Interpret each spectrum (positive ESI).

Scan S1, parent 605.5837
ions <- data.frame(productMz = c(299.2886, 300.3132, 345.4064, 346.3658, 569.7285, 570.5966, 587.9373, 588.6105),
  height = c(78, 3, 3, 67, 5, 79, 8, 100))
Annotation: Likely inorganic or metal-containing ion. This scan alone may not settle the call. Retention 22.7 min.

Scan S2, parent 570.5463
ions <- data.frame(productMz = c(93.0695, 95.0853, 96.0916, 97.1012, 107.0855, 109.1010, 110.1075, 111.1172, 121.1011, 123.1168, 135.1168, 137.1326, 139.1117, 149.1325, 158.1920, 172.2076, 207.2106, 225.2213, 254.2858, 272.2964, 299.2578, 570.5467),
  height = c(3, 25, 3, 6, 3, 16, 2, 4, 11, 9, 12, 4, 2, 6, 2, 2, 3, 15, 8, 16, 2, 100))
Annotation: Low-mass fragments fit 149.1325 C11H17+, 139.1117 C9H15O+, 137.1326 C10H17+, 135.1168 C10H15+, 123.1168 C9H15+, 121.1011 C9H13+, 111.1172 C8H15+, 109.1010 C8H13+, 107.0855 C8H11+, 97.1012 C7H13+, 95.0853 C7H11+, 93.0695 C7H9+. Retention 22.7 min.

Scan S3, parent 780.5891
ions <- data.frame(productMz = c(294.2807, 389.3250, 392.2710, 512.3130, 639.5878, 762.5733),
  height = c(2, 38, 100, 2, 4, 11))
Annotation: Tentative composition C45H83NO7P+. Retention 22.8 min.

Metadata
Species: Homo sapiens
Mass spectrometer: LTQ Velos ETD
Study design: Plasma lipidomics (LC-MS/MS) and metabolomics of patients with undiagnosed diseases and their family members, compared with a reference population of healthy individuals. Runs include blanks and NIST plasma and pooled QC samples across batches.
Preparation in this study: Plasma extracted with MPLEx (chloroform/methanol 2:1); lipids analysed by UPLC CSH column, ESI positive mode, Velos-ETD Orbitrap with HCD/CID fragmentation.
Sample: clinical group: undiagnosed disease network participant (proband or relative); material: blood plasma; method: LC-MS/MS lipidomics, positive mode
Data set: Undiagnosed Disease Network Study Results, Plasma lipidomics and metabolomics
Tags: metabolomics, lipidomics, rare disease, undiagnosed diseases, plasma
